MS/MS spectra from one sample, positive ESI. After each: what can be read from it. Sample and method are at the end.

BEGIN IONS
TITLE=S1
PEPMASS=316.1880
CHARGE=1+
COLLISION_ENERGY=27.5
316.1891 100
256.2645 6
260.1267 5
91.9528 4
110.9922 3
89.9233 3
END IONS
Ion formula probably C17H27NNaO3+. This scan alone may not settle the call. Retention 1692 s.

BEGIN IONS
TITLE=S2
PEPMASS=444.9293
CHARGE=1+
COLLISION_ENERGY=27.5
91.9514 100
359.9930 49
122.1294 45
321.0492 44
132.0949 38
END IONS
Reads as inorganic or metal-containing ion. This scan alone may not settle the call. Confidence 0.78. Retention 1712 s.

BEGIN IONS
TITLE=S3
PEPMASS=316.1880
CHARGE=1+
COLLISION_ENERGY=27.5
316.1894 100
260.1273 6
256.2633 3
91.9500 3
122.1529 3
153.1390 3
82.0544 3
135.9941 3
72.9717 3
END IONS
Ion formula probably C17H27NNaO3+. This scan alone may not settle the call. Retention 1713 s.

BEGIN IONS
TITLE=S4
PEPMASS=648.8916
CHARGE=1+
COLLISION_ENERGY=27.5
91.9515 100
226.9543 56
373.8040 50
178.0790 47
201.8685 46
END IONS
Reads as inorganic or metal-containing ion. Confidence 0.65. Retention 1729 s.

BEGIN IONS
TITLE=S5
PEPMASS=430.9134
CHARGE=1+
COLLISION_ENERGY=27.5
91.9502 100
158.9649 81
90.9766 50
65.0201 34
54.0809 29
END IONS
Reads as inorganic or metal-containing ion. Confidence 0.65. Retention 1729 s.

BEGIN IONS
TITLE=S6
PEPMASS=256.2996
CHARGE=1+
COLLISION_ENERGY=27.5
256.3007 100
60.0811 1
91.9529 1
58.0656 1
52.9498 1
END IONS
Likely Trimethyltetradecylammonium, CCCCCCCCCCCCCC[N+](C)(C)C or a close isomer (C17H38N, [M]+). Class: Organonitrogen compounds. Confidence 0.80. Retention 1736 s.
Possible structures for C17H38N [M]+ (probability): Trimethyltetradecylammonium, CCCCCCCCCCCCCC[N+](C)(C)C, p=0.46 | not listed, p=0.54

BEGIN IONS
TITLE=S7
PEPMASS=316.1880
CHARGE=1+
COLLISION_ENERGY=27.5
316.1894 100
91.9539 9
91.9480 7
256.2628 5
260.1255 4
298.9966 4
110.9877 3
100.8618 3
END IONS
Ion formula probably C17H27NNaO3+. This scan alone may not settle the call. Retention 1756 s.

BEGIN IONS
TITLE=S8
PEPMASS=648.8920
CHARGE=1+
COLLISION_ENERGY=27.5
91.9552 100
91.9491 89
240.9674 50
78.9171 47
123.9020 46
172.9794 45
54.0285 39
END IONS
Reads as inorganic or metal-containing ion. Confidence 0.65. Retention 1756 s.

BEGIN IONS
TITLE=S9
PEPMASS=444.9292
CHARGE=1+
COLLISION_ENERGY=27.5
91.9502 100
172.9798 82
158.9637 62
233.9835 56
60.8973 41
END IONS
Reads as inorganic or metal-containing ion. Confidence 0.65. Retention 1765 s.

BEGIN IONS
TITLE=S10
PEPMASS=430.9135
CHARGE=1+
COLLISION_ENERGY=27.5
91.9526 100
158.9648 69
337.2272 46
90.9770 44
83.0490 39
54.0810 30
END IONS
Reads as salt cluster ion (C6O6F9Na4+). Confidence 0.94. Retention 1768 s.

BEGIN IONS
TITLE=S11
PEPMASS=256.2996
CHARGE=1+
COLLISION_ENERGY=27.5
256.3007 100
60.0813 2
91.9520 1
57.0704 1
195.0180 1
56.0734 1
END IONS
Fragments: 60.0813 C3H10N+, 57.0704 C4H9+. [M]+ of C17H38N; a weak lead is Trimethyltetradecylammonium, CCCCCCCCCCCCCC[N+](C)(C)C or something close to it. Class: Organonitrogen compounds. Confidence 0.52. Retention 1773 s.
Possible structures for C17H38N [M]+ (probability): Trimethyltetradecylammonium, CCCCCCCCCCCCCC[N+](C)(C)C, p=0.47 | not listed, p=0.53

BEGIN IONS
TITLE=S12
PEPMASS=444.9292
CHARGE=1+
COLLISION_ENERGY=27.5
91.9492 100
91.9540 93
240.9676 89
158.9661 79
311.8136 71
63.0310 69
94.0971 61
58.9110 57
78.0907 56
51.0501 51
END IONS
Reads as inorganic or metal-containing ion. Confidence 0.65. Retention 1810 s.

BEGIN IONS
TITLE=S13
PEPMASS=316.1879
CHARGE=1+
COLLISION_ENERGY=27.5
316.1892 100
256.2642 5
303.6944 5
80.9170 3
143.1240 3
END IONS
Ion formula probably C17H27NNaO3+. This scan alone may not settle the call. Retention 1821 s.

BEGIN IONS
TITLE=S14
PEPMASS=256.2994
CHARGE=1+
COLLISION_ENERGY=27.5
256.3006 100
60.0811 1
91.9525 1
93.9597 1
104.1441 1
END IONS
The ion is C17H38N+. Retention 1838 s.

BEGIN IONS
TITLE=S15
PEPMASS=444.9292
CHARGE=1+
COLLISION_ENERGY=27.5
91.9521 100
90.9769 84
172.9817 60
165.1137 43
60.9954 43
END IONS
Reads as inorganic or metal-containing ion. Confidence 0.65. Retention 1852 s.

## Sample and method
Mass spectrometer: Thermo Q Exactive Orbitrap
Run type: blank
Project: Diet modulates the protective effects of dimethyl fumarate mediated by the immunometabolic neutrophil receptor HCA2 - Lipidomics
